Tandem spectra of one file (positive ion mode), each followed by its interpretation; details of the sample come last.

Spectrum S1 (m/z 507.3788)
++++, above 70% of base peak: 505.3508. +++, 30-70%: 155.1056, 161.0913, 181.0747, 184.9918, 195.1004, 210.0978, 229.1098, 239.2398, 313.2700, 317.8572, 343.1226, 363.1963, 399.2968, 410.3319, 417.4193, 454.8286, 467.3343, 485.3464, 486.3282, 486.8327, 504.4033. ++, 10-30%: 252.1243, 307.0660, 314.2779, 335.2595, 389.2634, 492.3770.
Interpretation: Ion formula probably C27H56O6P+. This ion alone may not settle the call. Observed at 462 s.

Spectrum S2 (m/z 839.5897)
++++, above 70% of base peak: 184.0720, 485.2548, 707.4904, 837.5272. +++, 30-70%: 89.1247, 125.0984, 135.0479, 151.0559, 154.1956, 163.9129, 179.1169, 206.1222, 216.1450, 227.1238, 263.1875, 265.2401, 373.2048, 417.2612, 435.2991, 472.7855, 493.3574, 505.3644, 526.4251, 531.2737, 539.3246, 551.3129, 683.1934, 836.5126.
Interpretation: Ion formula probably C46H84N2O9P+. Observed at 373 s.

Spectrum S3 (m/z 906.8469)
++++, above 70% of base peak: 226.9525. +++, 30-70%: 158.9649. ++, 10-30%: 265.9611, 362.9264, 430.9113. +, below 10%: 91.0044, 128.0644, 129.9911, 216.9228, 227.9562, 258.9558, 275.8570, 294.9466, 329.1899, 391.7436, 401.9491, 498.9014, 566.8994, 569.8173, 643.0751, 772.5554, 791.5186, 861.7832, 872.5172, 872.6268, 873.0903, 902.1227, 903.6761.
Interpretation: Ion formula probably C57H112NO6+. Some main peaks are unassigned, so the spectrum may be mixed. Observed at 571 s.

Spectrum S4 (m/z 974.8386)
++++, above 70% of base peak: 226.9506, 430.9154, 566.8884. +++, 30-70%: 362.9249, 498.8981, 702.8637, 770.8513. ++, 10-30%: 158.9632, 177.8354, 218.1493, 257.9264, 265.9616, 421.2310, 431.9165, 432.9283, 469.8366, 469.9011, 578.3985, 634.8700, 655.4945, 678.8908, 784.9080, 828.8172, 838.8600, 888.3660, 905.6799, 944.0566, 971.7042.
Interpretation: Ion formula probably C58H113NNaO8+. This ion alone may not settle the call. Some main peaks are unassigned, so the spectrum may be mixed. Observed at 571 s.

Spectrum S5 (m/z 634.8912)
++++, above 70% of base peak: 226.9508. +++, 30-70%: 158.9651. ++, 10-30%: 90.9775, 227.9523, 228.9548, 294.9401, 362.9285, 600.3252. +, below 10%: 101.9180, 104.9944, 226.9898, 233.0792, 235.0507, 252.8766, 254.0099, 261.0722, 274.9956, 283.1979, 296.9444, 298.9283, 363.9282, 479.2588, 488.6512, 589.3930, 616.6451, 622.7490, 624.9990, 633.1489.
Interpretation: Reads as inorganic or metal-containing ion. Observed at 572 s.

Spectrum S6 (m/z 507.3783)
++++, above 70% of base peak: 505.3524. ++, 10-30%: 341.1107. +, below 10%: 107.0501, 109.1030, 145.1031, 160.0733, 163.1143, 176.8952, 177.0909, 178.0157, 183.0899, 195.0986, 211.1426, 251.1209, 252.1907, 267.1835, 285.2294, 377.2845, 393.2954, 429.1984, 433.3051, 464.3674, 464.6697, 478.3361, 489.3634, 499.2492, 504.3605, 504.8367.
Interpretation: Ion formula probably C27H56O6P+. This ion alone may not settle the call. Some main peaks are unassigned, so the spectrum may be mixed. Observed at 457 s.

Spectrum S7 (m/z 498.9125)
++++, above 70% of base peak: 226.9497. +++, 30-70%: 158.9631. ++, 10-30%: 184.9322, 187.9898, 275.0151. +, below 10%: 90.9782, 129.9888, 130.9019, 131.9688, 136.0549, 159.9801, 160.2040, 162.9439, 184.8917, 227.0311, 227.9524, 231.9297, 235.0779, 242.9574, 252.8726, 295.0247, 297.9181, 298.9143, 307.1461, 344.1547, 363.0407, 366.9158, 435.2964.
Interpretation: Reads as inorganic or metal-containing ion. Observed at 576 s.

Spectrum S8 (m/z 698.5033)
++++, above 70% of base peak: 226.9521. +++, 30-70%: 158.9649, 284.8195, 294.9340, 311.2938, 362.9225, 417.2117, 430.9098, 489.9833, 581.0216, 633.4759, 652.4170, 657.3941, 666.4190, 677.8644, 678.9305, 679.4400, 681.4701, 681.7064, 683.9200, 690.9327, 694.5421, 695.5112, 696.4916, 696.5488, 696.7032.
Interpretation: Reads as inorganic or metal-containing ion. Observed at 527 s.

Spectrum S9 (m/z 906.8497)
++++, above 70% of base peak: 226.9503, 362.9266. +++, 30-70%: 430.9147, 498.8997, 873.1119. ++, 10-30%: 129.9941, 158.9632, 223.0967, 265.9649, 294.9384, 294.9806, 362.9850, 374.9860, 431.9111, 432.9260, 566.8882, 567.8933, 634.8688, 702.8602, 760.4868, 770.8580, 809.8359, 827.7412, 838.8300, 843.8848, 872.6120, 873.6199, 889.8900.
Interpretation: Ion formula probably C57H112NO6+. Some main peaks are unassigned, so the spectrum may be mixed. Observed at 571 s.

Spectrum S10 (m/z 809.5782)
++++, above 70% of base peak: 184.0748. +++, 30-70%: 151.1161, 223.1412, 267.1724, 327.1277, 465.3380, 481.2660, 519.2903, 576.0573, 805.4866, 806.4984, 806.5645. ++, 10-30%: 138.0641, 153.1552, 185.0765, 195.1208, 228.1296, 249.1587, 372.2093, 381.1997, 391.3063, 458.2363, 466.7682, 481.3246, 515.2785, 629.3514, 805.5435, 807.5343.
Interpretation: Ion formula probably C45H82N2O8P+. Observed at 405 s.

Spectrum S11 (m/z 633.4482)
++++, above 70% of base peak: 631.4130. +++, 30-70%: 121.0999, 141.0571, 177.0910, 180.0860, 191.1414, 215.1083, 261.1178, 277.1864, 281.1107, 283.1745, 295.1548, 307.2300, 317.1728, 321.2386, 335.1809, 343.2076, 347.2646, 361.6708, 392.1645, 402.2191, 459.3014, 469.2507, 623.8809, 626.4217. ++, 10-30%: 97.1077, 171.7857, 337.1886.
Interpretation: Ion formula probably C34H66O8P+. This ion alone may not settle the call. Observed at 388 s.

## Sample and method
Source given for the study: LapTop
Mass spectrometer: maXis
Study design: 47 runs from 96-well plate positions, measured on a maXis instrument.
Study: LapTop v2
